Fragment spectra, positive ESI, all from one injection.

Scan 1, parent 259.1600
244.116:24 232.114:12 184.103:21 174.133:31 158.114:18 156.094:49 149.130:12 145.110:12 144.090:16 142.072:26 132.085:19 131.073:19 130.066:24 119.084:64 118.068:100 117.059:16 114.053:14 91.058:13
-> No formula scored well. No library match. RT 8.1 min.

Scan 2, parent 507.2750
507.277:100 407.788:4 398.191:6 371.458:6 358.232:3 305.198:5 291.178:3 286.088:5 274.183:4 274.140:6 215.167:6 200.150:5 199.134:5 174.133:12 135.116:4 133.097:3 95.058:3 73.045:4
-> No formula scored well. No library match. RT 8.2 min.

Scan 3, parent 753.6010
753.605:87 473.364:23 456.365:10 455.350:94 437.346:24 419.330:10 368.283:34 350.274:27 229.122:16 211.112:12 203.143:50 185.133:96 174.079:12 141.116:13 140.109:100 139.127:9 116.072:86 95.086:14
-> By mass alone: 95.086 C7H11+. No formula scored well. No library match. RT 8.6 min.

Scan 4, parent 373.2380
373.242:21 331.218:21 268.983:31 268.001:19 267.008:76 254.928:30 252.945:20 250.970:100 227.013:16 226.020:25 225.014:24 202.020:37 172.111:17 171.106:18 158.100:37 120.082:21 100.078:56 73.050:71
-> By mass alone: 120.082 C8H10N+. No formula scored well. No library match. RT 9.4 min.

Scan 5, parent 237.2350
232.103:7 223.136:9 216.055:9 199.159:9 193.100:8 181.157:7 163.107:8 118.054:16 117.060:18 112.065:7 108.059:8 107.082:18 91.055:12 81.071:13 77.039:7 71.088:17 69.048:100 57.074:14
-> Tentative composition C15H29N2+. Some main peaks are unassigned, so the spectrum may be mixed. RT 9.5 min.

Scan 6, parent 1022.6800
685.455:40 582.424:58 509.349:29 469.332:68 451.321:43 441.278:65 396.261:32 395.270:31 357.317:21[C25H41O+] 356.246:84 342.206:47 338.238:99[C22H30N2O+•] 328.193:56[C20H26NO3+] 229.124:39[C15H17O2+] 227.178:100 201.128:46[C14H17O+] 199.183:78 86.099:37
-> Composition C52H92N7O13+; not identified further. Class: Peptidomimetics. RT 10.3 min.

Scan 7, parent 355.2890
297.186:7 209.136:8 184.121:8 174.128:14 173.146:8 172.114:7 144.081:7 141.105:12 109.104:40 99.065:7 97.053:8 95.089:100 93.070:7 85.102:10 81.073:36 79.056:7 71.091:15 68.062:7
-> By mass alone: 172.114 C12H14N+, 144.081 C10H10N+, 93.070 C7H9+, 85.102 C6H13+. No formula scored well. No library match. RT 10.3 min.

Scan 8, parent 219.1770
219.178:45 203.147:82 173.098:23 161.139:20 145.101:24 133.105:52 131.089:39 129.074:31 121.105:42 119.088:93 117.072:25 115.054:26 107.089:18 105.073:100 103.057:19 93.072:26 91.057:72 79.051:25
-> No formula scored well. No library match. RT 10.5 min.

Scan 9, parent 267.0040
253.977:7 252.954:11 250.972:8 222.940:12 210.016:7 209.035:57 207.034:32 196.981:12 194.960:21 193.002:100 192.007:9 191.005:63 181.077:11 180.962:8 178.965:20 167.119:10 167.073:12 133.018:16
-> No formula scored well. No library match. RT 10.7 min.

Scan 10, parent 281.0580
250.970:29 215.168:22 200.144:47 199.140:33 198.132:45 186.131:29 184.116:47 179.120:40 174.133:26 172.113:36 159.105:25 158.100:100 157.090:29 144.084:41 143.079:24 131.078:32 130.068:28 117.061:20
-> No formula scored well. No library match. RT 10.7 min.

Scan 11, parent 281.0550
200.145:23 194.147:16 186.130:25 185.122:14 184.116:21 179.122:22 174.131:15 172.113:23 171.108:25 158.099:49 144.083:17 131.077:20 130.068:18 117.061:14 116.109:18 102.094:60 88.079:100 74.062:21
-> No formula scored well. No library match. RT 11.1 min.

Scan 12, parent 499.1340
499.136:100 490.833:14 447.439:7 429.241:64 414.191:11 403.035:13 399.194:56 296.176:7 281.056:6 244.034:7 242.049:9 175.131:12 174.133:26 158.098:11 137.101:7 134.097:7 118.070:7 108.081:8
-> By mass alone: 158.098 C11H12N+, 134.097 C9H12N+, 108.081 C7H10N+. No formula scored well. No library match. RT 11.4 min.

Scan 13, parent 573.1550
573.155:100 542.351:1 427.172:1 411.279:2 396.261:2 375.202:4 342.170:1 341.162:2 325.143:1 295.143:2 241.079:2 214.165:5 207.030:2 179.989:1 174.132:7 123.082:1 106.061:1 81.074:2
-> By mass alone: 123.082 C8H11O+. No formula scored well. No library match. RT 12.9 min.

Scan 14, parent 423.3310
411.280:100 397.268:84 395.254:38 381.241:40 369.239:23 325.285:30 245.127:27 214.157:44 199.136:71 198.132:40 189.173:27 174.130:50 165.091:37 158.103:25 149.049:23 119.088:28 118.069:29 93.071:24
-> By mass alone: 93.071 C7H9+. No formula scored well. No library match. RT 13.2 min.

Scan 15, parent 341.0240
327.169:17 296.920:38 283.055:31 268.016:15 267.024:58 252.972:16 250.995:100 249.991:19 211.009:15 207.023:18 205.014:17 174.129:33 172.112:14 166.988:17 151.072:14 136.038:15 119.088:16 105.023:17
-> Mass differences fit C2H2O3 to 267.024. No formula scored well. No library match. RT 13.4 min.

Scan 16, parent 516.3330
516.334:100[C28H47NNaO6+ precursor] 434.280:5 433.278:11 432.289:5 431.279:30[C24H40NaO5+] 281.055:7 268.120:5[C13H18NO5+] 245.069:20 243.072:58 241.055:5 228.046:9 202.056:28 201.069:5 200.058:82[C8H10NO5+] 174.020:6 172.023:15[C4H7NNaO5+] 158.019:8 131.992:15[CH3NNaO5+]
-> Tentative composition C28H47NNaO6+. RT 15.4 min.

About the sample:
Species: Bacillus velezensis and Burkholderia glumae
Acquired on: Xevo G2 Q-Tof
Preparation in this study: Extracts from agar cultures analysed by LC-MS on a Xevo G2 Q-Tof, centroid data; three injections per sample.
Treatment: co-culture with B. glumae
Setting: co-culture zone, pathogen side
Project: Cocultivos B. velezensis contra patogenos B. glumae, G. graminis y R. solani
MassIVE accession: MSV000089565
